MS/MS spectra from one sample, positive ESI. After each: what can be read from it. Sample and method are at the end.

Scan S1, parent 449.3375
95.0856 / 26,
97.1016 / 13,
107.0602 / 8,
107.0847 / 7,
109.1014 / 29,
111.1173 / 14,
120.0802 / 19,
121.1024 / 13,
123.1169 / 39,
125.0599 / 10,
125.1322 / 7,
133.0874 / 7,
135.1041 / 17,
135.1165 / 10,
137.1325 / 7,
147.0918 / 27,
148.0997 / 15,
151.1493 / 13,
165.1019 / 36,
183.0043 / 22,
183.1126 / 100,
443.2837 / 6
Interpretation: Formula candidates: C26H45N2O4+ 0.54. If right, neutral C26H44N2O4, [M+H]+. Assuming C26H45N2O4+: fragment formulas: 183.1126 C9H15N2O2+, 165.1019 C9H13N2O+, 151.1493 C11H19+, 147.0918 C9H11N2+, 137.1325 C10H17+, 135.1165 C10H15+, 125.1322 C9H17+, 125.0599 C7H9O2+, 123.1169 C9H15+, 121.1024 C9H13+, 120.0802 C8H10N+, 111.1173 C8H15+, 109.1014 C8H13+, 107.0847 C8H11+, 107.0602 C6H7N2+, 97.1016 C7H13+, 95.0856 C7H11+. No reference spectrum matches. It comes off at 2316 s.

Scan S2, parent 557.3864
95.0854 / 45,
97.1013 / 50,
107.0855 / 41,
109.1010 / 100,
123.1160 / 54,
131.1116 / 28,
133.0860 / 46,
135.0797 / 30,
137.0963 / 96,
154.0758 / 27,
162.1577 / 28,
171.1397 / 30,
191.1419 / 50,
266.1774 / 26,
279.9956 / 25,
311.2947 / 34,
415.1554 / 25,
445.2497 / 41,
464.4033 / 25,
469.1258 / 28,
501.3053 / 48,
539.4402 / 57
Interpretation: Small ions: 109.1010 C8H13+, 107.0855 C8H11+, 97.1013 C7H13+, 95.0854 C7H11+. Formula: undetermined. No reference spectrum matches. It comes off at 2316 s.

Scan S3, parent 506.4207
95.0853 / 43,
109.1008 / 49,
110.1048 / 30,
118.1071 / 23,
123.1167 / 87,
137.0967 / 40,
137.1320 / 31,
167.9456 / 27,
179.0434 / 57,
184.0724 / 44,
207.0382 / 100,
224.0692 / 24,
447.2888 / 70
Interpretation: Small ions: 123.1167 C9H15+, 95.0853 C7H11+. Formula: undetermined. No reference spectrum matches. It comes off at 2319 s.

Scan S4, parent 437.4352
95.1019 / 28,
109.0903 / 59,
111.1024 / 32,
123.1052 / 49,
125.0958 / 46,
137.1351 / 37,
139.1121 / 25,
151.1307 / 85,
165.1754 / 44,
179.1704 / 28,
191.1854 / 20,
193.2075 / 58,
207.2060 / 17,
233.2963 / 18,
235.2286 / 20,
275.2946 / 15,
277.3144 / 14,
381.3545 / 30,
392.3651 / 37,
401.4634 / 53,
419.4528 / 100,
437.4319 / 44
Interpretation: Composition C29H57O2+; not identified further. A better scan would help confirm this. Much of the strong signal is not assigned to this ion. It comes off at 2327 s.

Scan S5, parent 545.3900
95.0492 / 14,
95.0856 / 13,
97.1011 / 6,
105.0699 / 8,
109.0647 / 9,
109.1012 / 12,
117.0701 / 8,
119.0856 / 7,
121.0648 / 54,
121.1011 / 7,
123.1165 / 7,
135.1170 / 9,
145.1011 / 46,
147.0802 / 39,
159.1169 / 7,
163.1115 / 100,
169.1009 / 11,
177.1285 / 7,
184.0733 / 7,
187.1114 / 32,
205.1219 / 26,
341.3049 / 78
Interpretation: Small ions: 159.1169 C12H15+, 145.1011 C11H13+, 135.1170 C10H15+, 121.1011 C9H13+, 119.0856 C9H11+, 117.0701 C9H9+, 109.1012 C8H13+, 105.0699 C8H9+, 97.1011 C7H13+, 95.0856 C7H11+. Formula: undetermined. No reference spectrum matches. It comes off at 2354 s.

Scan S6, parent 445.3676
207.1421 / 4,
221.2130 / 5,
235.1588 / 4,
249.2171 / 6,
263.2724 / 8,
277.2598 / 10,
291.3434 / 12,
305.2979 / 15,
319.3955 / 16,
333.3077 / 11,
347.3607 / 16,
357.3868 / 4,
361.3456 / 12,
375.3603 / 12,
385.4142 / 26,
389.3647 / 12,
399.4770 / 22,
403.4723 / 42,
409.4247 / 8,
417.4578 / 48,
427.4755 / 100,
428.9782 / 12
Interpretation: Composition C29H49O3+; not identified further. A better scan would help confirm this. Much of the strong signal is not assigned to this ion. It comes off at 2363 s.

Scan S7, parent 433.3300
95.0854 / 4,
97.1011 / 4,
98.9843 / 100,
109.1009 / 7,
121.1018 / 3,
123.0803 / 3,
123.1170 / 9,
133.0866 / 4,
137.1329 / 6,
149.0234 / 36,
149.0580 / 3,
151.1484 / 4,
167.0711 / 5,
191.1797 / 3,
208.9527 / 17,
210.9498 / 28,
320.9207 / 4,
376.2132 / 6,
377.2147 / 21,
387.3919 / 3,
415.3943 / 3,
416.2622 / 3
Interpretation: Small ions: 137.1329 C10H17+, 123.1170 C9H15+. Formula: undetermined. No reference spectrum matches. It comes off at 2368 s.

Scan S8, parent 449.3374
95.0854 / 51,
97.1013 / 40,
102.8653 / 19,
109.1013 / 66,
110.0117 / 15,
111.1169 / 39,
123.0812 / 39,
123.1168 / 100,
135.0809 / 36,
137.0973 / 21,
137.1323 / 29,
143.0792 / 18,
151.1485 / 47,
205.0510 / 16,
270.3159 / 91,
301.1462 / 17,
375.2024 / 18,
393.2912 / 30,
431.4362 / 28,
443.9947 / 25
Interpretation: Small ions: 151.1485 C11H19+, 137.1323 C10H17+, 137.0973 C9H13O+, 123.1168 C9H15+, 111.1169 C8H15+, 109.1013 C8H13+, 97.1013 C7H13+, 95.0854 C7H11+. Formula candidates: C26H45N2O4+ 0.34. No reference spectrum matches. It comes off at 2375 s.

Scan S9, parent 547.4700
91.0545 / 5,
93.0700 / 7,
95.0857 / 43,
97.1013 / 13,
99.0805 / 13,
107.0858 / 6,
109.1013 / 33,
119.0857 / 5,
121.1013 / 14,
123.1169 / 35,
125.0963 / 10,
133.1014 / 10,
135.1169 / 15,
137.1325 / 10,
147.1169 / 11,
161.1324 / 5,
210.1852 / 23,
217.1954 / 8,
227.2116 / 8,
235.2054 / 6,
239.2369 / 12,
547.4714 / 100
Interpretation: Best ion formula, uncertain: C35H63O4+. It comes off at 2376 s.
Peak assignments: 547.4714 C35H63O4+ (precursor); 239.2369 C16H31O+; 235.2054 C16H27O+; 217.1954 C16H25+; 161.1324 C12H17+; 147.1169 C11H15+; 137.1325 C10H17+; 135.1169 C10H15+; 133.1014 C10H13+; 125.0963 C8H13O+; 123.1169 C9H15+; 121.1013 C9H13+; 119.0857 C9H11+; 109.1013 C8H13+; 107.0858 C8H11+; 99.0805 C6H11O+; 97.1013 C7H13+; 95.0857 C7H11+; 93.0700 C7H9+; 91.0545 C7H7+

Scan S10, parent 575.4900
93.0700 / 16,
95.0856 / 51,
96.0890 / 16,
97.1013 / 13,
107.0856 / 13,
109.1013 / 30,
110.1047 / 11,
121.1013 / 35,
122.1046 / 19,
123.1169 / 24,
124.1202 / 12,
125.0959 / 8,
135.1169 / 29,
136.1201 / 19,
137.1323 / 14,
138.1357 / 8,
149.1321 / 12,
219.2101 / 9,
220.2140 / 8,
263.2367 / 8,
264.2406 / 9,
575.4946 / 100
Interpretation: Small ions: 137.1323 C10H17+, 135.1169 C10H15+, 123.1169 C9H15+, 121.1013 C9H13+, 109.1013 C8H13+, 107.0856 C8H11+, 97.1013 C7H13+, 95.0856 C7H11+, 93.0700 C7H9+. Formula: undetermined. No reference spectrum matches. It comes off at 2390 s.

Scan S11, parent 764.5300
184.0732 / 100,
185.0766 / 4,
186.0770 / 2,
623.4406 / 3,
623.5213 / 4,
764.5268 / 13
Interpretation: Best ion formula, uncertain: C43H75NO8P+. It comes off at 2392 s.
Peak assignments: 764.5268 C43H75NO8P+ (precursor); 184.0732 C5H15NO4P+

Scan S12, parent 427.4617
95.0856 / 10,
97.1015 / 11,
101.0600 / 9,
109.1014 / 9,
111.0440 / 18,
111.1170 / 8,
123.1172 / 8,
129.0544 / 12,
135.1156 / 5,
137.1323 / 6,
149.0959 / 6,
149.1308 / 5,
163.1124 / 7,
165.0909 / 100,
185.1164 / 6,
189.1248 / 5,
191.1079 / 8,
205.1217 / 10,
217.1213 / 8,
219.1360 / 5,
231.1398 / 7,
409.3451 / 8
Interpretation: Small ions: 137.1323 C10H17+, 123.1172 C9H15+, 111.1170 C8H15+, 109.1014 C8H13+, 97.1015 C7H13+, 95.0856 C7H11+. Formula: undetermined. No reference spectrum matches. It comes off at 2397 s.

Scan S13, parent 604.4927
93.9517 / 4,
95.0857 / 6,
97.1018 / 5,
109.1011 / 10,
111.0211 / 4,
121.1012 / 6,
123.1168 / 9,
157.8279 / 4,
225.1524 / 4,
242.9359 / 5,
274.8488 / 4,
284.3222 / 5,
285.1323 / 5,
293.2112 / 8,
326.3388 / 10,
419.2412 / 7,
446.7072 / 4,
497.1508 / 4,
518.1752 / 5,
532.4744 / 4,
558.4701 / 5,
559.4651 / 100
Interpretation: Small ions: 123.1168 C9H15+, 121.1012 C9H13+, 109.1011 C8H13+, 97.1018 C7H13+, 95.0857 C7H11+. Formula: undetermined. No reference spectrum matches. It comes off at 2399 s.

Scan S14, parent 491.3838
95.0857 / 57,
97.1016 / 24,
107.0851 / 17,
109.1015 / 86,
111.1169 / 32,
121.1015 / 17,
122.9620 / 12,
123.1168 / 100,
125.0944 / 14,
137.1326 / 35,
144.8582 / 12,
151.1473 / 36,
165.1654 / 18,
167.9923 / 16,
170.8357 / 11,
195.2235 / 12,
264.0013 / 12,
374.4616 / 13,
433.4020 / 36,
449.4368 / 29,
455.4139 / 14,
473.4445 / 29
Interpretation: Small ions: 137.1326 C10H17+, 123.1168 C9H15+, 121.1015 C9H13+, 111.1169 C8H15+, 109.1015 C8H13+, 97.1016 C7H13+, 95.0857 C7H11+. Formula candidates: C29H51N2O4+ 0.27. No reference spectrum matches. It comes off at 2401 s.

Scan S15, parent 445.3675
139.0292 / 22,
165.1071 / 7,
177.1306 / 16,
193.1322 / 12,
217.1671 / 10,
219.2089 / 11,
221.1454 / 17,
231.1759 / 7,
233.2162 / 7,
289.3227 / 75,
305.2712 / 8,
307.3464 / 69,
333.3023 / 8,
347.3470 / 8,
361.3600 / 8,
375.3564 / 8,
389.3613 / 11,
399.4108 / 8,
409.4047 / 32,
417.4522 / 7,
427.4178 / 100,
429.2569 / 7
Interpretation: Best ion formula, uncertain: C29H49O3+. A better scan would help confirm this. Much of the strong signal is not assigned to this ion. It comes off at 2424 s.

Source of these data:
Source: Mus musculus; MERS coronavirus
Acquired on: LTQ Orbitrap Velos
Sample: treatment: icMERS-CoV MA1 infection, 5x10^4 pfu; method: lipidomics LC-MS/MS positive mode, LTQ Orbitrap Velos, HSS T3; strain: C57BL/6J-hDPP4; time: day 2; dose: 5x10^4 pfu; material: lung
Dataset: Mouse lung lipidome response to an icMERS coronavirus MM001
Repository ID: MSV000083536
